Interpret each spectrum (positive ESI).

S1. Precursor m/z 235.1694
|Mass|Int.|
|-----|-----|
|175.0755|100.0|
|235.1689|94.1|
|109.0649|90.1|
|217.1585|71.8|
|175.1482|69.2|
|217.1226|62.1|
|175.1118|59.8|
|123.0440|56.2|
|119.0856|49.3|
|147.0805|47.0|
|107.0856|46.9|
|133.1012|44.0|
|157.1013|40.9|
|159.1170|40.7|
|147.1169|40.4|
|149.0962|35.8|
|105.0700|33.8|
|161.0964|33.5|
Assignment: The ion is C15H23O2+. Estimated probability 1.00. It comes off at 417 s.
Assigned peaks: 105.0700 C8H9+; 107.0856 C8H11+; 109.0649 C7H9O+; 119.0856 C9H11+; 123.0440 C7H7O2+; 133.1012 C10H13+; 147.0805 C10H11O+ (loss of C5H12O); 147.1169 C11H15+ (loss of C4H8O2); 149.0962 C10H13O+ (loss of C5H10O); 157.1013 C12H13+ (loss of C3H10O2); 159.1170 C12H15+ (loss of C3H8O2); 161.0964 C11H13O+ (loss of C4H10O); 175.1118 C12H15O+ (loss of C3H8O); 175.1482 C13H19+ (loss of C2H4O2); 217.1585 C15H21O+ (loss of H2O); 235.1689 precursor

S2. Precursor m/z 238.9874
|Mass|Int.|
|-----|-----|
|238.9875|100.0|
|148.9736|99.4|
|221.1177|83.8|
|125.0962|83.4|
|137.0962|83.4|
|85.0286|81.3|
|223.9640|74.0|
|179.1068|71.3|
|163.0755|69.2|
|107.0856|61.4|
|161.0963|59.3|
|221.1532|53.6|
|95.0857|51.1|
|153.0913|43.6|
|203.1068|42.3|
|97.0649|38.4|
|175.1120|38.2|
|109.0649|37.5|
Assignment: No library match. No formula scored well. Low-mass fragments fit 85.0286 C4H5O2+. It comes off at 378 s.

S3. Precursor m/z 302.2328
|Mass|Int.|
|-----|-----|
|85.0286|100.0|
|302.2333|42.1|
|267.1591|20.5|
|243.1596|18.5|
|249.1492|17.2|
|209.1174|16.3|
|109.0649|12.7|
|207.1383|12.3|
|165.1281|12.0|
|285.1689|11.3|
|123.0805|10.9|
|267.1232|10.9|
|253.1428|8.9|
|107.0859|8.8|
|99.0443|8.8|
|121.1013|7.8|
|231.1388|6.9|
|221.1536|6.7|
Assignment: Ion formula probably C16H32NO4+. Estimated probability 0.81. It comes off at 403 s.
Assigned peaks: 85.0286 C4H5O2+; 99.0443 C5H7O2+; 107.0859 C8H11+; 109.0649 C7H9O+; 121.1013 C9H13+; 123.0805 C8H11O+; 165.1281 C11H17O+; 207.1383 C13H19O2+ (loss of C3H13NO2); 221.1536 C14H21O2+ (loss of C2H11NO2); 243.1596 C13H23O4+ (loss of C3H9N); 302.2333 precursor

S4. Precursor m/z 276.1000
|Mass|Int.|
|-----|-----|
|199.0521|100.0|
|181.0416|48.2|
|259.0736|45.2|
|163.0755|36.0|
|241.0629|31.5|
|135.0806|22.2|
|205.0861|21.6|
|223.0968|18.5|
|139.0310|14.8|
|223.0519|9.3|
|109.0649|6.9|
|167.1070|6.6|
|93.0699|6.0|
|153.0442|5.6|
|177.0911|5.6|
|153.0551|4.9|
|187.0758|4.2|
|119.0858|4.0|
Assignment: Ion formula probably C12H19ClNO4+. Estimated probability 0.85. It comes off at 372 s.
Assigned peaks: 93.0699 C7H9+; 109.0649 C7H9O+; 119.0858 C9H11+; 135.0806 C9H11O+; 139.0310 C8H8Cl+; 153.0551 C8H9O3+; 163.0755 C10H11O2+; 167.1070 C10H15O2+; 177.0911 C11H13O2+ (loss of CH6ClNO2); 181.0416 C10H10ClO+ (loss of C2H9NO3); 199.0521 C10H12ClO2+ (loss of C2H7NO2); 223.0519 C12H12ClO2+ (loss of 2 H2O + NH3); 241.0629 C12H14ClO3+ (loss of H2O + NH3); 259.0736 C12H16ClO4+ (loss of NH3)

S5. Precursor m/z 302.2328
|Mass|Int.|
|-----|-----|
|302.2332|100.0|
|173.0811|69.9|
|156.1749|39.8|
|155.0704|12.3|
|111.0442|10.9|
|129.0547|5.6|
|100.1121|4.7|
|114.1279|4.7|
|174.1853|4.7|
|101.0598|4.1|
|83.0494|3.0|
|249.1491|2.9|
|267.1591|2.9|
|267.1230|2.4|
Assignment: [M+H]+ of C16H31NO4; a weak lead is 6-[2-(dibutylamino)ethoxy]-6-oxohexanoic acid, CCCCN(CCCC)CCOC(=O)CCCCC(=O)O or something close to it. Estimated probability 0.51. It comes off at 297 s.
Chance of each structure for C16H31NO4 [M+H]+: 6-[2-(dibutylamino)ethoxy]-6-oxohexanoic acid, CCCCN(CCCC)CCOC(=O)CCCCC(=O)O: 0.37; other: 0.63
Assigned peaks: 83.0494 C5H7O+; 100.1121 C6H14N+; 101.0598 C5H9O2+; 111.0442 C6H7O2+; 114.1279 C7H16N+; 129.0547 C6H9O3+; 155.0704 C8H11O3+; 156.1749 C10H22N+; 173.0811 C8H13O4+; 174.1853 C10H24NO+; 302.2332 precursor

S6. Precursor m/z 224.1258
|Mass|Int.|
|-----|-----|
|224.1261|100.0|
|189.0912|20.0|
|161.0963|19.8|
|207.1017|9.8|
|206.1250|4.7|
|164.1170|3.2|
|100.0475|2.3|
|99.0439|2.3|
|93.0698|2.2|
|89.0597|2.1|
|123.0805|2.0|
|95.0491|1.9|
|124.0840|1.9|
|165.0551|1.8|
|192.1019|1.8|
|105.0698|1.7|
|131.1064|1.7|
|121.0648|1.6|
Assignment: The ion is C10H19NNaO3+. Another ion of the same compound would help confirm this. It comes off at 340 s.

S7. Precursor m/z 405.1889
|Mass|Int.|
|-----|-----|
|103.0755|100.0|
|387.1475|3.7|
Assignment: Ion C20H30NaO7+, likely [M+Na]+ of C20H30O7; structure open. Another ion of the same compound would help confirm this. Estimated probability 0.73. It comes off at 299 s.
Assigned peaks: 103.0755 C5H11O2+

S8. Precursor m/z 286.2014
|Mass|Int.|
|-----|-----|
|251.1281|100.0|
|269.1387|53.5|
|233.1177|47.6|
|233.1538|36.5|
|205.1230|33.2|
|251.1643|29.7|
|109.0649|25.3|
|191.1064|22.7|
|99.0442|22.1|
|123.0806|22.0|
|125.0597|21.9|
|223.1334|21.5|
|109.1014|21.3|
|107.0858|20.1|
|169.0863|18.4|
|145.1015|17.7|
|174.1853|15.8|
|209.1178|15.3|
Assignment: Ion formula probably C15H28NO4+. Estimated probability 0.65. It comes off at 311 s.
Assigned peaks: 99.0442 C5H7O2+; 107.0858 C8H11+; 109.0649 C7H9O+; 109.1014 C8H13+; 123.0806 C8H11O+; 125.0597 C7H9O2+; 145.1015 C11H13+; 169.0863 C9H13O3+; 174.1853 C10H24NO+; 191.1064 C12H15O2+ (loss of C3H13NO2); 205.1230 C13H17O2+ (loss of C2H11NO2); 209.1178 C12H17O3+ (loss of C3H11NO); 223.1334 C13H19O3+ (loss of C2H9NO); 233.1538 C15H21O2+ (loss of 2 H2O + NH3); 251.1643 C15H23O3+ (loss of H2O + NH3)

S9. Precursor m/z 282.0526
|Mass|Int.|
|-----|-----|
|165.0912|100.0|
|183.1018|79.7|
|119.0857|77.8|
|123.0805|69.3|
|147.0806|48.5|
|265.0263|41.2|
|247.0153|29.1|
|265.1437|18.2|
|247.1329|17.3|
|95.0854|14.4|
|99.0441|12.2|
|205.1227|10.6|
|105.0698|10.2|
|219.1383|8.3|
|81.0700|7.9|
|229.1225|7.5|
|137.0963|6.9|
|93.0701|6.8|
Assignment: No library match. No formula scored well. Neutral losses: NH3 to 265.0263, H2O + NH3 to 247.0153. Low-mass fragments fit 165.0912 C10H13O2+, 123.0805 C8H11O+, 119.0857 C9H11+, 105.0698 C8H9+, 99.0441 C5H7O2+, 95.0854 C7H11+, 93.0701 C7H9+, 81.0700 C6H9+. It comes off at 389 s.

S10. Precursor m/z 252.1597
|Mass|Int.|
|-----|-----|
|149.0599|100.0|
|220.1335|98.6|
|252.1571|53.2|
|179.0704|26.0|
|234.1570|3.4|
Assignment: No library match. Tentative formulas, best first: C14H22NO3+ (score 0.88, explains 67%). The first would be C14H21NO3 as [M+H]+. Under C14H22NO3+: main product ions: 220.1335 C13H18NO2+, 179.0704 C10H11O3+, 149.0599 C9H9O2+. Neutral losses: CH4O to 220.1335. It comes off at 442 s.

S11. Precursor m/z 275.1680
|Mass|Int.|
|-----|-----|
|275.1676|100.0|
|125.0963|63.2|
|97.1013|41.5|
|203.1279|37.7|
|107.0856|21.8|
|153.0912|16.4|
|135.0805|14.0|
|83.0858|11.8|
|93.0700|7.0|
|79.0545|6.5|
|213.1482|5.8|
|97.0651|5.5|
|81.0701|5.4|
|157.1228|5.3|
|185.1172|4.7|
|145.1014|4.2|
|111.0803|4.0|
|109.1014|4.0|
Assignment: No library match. No formula scored well. Low-mass fragments fit 157.1228 C9H17O2+, 125.0963 C8H13O+, 111.0803 C7H11O+, 109.1014 C8H13+, 97.1013 C7H13+, 97.0651 C6H9O+, 83.0858 C6H11+, 81.0701 C6H9+. It comes off at 315 s.

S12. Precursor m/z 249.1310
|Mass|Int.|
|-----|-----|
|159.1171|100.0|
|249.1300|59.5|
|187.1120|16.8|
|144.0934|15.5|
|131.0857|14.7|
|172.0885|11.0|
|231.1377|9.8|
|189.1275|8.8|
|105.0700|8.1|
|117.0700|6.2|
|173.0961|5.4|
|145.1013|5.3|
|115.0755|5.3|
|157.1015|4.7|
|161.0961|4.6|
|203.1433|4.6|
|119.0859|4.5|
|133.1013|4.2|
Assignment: Ion formula probably C15H21OS+. Estimated probability 0.84. It comes off at 380 s.
Assigned peaks: 105.0700 C8H9+; 117.0700 C9H9+; 119.0859 C9H11+; 131.0857 C10H11+; 133.1013 C10H13+; 144.0934 C11H12+•; 145.1013 C11H13+; 157.1015 C12H13+ (loss of C3H8OS); 159.1171 C12H15+ (loss of C3H6OS); 161.0961 C11H13O+ (loss of C4H8S); 172.0885 C12H12O+•; 173.0961 C12H13O+ (loss of C3H8S); 187.1120 C13H15O+ (loss of C2H6S); 189.1275 C13H17O+ (loss of C2H4S); 203.1433 C14H19O+ (loss of CH2S); 249.1300 precursor

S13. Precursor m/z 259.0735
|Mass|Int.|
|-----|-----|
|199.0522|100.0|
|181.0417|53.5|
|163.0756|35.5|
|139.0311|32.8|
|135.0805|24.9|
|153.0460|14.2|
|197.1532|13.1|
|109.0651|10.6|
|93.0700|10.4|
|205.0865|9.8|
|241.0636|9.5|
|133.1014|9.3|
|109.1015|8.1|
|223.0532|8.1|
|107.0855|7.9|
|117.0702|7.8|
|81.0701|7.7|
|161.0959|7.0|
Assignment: Ion formula probably C12H16ClO4+. Estimated probability 0.72. It comes off at 366 s.
Assigned peaks: 81.0701 C6H9+; 93.0700 C7H9+; 107.0855 C8H11+; 109.0651 C7H9O+; 109.1015 C8H13+; 117.0702 C9H9+; 133.1014 C10H13+; 135.0805 C9H11O+; 139.0311 C8H8Cl+; 153.0460 C9H10Cl+; 161.0959 C11H13O+ (loss of CH3ClO3); 163.0756 C10H11O2+ (loss of C2H5ClO2); 181.0417 C10H10ClO+ (loss of C2H6O3); 199.0522 C10H12ClO2+ (loss of C2H4O2); 205.0865 C12H13O3+ (loss of H3ClO); 223.0532 C12H12ClO2+ (loss of 2 H2O); 241.0636 C12H14ClO3+ (loss of H2O)

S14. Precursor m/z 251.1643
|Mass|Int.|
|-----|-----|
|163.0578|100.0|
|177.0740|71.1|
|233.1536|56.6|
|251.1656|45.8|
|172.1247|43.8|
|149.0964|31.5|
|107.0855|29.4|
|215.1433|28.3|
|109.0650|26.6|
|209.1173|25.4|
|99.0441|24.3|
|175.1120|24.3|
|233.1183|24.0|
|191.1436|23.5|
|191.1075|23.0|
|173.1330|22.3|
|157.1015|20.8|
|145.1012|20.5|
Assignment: Ion C15H23O3+, likely [M+H]+ of C15H22O3; structure open. Estimated probability 0.84. It comes off at 426 s.
Assigned peaks: 99.0441 C5H7O2+; 107.0855 C8H11+; 109.0650 C7H9O+; 145.1012 C11H13+; 149.0964 C10H13O+; 157.1015 C12H13+ (loss of C3H10O3); 172.1247 C13H16+•; 173.1330 C13H17+ (loss of C2H6O3); 175.1120 C12H15O+ (loss of C3H8O2); 191.1075 C12H15O2+ (loss of C3H8O); 191.1436 C13H19O+ (loss of C2H4O2); 209.1173 C12H17O3+ (loss of C3H6); 215.1433 C15H19O+ (loss of 2 H2O); 233.1536 C15H21O2+ (loss of H2O); 251.1656 precursor

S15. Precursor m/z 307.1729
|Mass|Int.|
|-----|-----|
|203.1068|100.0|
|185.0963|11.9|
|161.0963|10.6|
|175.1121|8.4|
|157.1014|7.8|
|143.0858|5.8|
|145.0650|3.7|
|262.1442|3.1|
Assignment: Ion formula probably C18H27O2S+. Estimated probability 0.59. It comes off at 308 s.
Assigned peaks: 143.0858 C11H11+; 157.1014 C12H13+; 161.0963 C11H13O+; 175.1121 C12H15O+; 185.0963 C13H13O+; 203.1068 C13H15O2+

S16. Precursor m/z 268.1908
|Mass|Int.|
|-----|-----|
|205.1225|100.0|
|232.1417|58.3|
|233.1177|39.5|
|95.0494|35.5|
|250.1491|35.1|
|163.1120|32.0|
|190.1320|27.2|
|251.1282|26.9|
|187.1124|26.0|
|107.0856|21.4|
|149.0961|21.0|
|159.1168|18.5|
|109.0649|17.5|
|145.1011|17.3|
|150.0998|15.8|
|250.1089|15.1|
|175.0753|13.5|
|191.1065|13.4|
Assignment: Ion C15H26NO3+, likely [M+NH4]+ of C15H22O3; structure open. Estimated probability 0.82. It comes off at 303 s.
Assigned peaks: 95.0494 C6H7O+; 107.0856 C8H11+; 109.0649 C7H9O+; 145.1011 C11H13+; 149.0961 C10H13O+; 159.1168 C12H15+; 163.1120 C11H15O+; 187.1124 C13H15O+ (loss of C2H11NO2); 191.1065 C12H15O2+ (loss of C3H11NO); 205.1225 C13H17O2+ (loss of C2H9NO)

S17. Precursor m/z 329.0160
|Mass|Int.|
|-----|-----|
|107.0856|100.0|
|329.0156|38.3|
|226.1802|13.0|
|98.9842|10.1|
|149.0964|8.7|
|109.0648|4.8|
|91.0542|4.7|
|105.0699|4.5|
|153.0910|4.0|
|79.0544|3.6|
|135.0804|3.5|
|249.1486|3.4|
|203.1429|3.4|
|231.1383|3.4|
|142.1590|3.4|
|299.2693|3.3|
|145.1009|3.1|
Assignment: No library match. No formula scored well. Low-mass fragments fit 107.0856 C8H11+. It comes off at 296 s.

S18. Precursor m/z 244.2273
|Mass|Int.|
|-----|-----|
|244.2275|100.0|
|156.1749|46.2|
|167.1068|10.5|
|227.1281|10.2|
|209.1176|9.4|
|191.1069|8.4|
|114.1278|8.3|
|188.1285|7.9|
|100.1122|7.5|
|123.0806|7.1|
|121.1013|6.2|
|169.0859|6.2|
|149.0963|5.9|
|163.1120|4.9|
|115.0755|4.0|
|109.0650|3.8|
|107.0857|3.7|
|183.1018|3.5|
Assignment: Ion formula probably C14H30NO2+. Estimated probability 0.86. It comes off at 306 s.
Assigned peaks: 100.1122 C6H14N+; 107.0857 C8H11+; 109.0650 C7H9O+; 114.1278 C7H16N+; 115.0755 C6H11O2+; 121.1013 C9H13+; 123.0806 C8H11O+; 156.1749 C10H22N+ (loss of C4H8O2); 244.2275 precursor

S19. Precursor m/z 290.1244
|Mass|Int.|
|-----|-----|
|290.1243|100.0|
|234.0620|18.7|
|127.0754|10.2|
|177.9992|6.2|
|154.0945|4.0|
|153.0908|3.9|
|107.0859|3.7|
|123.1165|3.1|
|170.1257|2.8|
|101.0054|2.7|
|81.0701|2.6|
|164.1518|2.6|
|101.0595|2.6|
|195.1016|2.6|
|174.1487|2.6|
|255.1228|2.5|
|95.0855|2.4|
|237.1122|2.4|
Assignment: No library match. Tentative formulas, best first: C13H24NO2S2+ (score 0.76, explains 70%). The first would be C13H23NO2S2 as [M+H]+. Under C13H24NO2S2+: peaks explained: 234.0620 C9H16NO2S2+, 177.9992 C5H8NO2S2+, 174.1487 C9H20NO2+, 153.0908 C9H13O2+, 127.0754 C7H11O2+, 123.1165 C9H15+, 107.0859 C8H11+, 101.0595 C5H9O2+, 101.0054 C4H5OS+, 95.0855 C7H11+, 81.0701 C6H9+. Neutral losses: C4H8 to 234.0620. It comes off at 333 s.

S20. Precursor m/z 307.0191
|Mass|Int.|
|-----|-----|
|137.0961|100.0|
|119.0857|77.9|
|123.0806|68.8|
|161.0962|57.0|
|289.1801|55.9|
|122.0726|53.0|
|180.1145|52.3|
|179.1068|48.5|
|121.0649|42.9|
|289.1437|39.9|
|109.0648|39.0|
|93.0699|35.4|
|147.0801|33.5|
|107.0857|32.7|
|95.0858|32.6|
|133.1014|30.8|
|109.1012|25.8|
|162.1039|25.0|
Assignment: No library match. No formula scored well. Low-mass fragments fit 95.0858 C7H11+, 93.0699 C7H9+. It comes off at 425 s.

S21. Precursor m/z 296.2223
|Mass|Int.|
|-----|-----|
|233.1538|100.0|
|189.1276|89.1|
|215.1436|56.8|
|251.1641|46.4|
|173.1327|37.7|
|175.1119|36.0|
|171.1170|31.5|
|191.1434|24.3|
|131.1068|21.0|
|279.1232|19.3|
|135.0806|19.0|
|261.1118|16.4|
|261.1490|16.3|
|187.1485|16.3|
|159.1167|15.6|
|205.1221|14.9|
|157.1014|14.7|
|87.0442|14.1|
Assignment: Ion C17H30NO3+, likely [M+NH4]+ of C17H26O3; structure open. Estimated probability 0.85. It comes off at 360 s.
Assigned peaks: 87.0442 C4H7O2+; 131.1068 C7H15O2+; 135.0806 C9H11O+; 157.1014 C12H13+; 159.1167 C12H15+; 187.1485 C14H19+; 191.1434 C13H19O+; 215.1436 C15H19O+ (loss of C2H11NO2); 233.1538 C15H21O2+ (loss of C2H9NO); 251.1641 C15H23O3+ (loss of C2H7N)

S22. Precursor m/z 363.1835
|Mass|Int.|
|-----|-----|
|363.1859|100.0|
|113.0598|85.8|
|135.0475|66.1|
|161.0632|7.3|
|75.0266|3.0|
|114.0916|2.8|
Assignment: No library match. Tentative formulas, best first: C17H31O6S+ (score 0.34, explains 82%). Low-mass fragments fit 113.0598 C6H9O2+. It comes off at 319 s.

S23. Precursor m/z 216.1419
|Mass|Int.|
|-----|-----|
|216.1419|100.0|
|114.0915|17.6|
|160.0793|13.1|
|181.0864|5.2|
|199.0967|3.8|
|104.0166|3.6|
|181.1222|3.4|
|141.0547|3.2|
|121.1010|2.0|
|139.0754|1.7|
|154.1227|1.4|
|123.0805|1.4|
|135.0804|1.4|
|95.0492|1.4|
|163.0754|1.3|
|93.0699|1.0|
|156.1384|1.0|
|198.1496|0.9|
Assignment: Ion formula probably C11H22NOS+. Another ion of the same compound would help confirm this. Estimated probability 0.56. It comes off at 315 s.
Assigned peaks: 93.0699 C7H9+; 95.0492 C6H7O+; 104.0166 C3H6NOS+; 114.0915 C6H12NO+; 121.1010 C9H13+ (loss of C2H9NOS); 123.0805 C8H11O+ (loss of C3H11NS); 154.1227 C9H16NO+ (loss of C2H6S); 156.1384 C9H18NO+ (loss of C2H4S); 160.0793 C7H14NOS+ (loss of C4H8); 216.1419 precursor

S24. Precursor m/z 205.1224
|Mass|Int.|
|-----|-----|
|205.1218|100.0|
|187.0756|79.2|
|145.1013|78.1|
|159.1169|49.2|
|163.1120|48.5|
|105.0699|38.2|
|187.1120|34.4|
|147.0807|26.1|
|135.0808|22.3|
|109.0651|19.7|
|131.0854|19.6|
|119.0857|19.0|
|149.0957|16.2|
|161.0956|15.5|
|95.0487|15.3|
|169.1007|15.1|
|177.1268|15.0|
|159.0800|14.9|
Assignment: The ion is C13H17O2+. Estimated probability 1.00. It comes off at 407 s.
Assigned peaks: 95.0487 C6H7O+; 105.0699 C8H9+; 109.0651 C7H9O+ (loss of C6H8O); 119.0857 C9H11+ (loss of C4H6O2); 131.0854 C10H11+ (loss of C3H6O2); 135.0808 C9H11O+ (loss of C4H6O); 145.1013 C11H13+ (loss of C2H4O2); 147.0807 C10H11O+ (loss of C3H6O); 149.0957 C10H13O+ (loss of C3H4O); 159.0800 C11H11O+ (loss of C2H6O); 159.1169 C12H15+ (loss of CH2O2); 161.0956 C11H13O+ (loss of C2H4O); 163.1120 C11H15O+ (loss of C2H2O); 169.1007 C13H13+ (loss of 2 H2O); 177.1268 C12H17O+ (loss of CO); 187.1120 C13H15O+ (loss of H2O); 205.1218 precursor

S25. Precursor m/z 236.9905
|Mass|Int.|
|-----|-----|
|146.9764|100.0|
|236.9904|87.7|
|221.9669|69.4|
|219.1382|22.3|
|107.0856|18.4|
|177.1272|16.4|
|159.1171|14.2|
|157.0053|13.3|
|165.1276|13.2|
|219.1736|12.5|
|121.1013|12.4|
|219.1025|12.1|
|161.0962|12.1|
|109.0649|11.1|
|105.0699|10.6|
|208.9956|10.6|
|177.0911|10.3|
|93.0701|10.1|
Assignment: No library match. Tentative formulas, best first: C9H11Cl2OS+ (score 0.22, explains 47%). Neutral losses: CO to 208.9956. It comes off at 377 s.

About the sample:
Source given for the study: environmental samples
Acquired on: Q Exactive
Preparation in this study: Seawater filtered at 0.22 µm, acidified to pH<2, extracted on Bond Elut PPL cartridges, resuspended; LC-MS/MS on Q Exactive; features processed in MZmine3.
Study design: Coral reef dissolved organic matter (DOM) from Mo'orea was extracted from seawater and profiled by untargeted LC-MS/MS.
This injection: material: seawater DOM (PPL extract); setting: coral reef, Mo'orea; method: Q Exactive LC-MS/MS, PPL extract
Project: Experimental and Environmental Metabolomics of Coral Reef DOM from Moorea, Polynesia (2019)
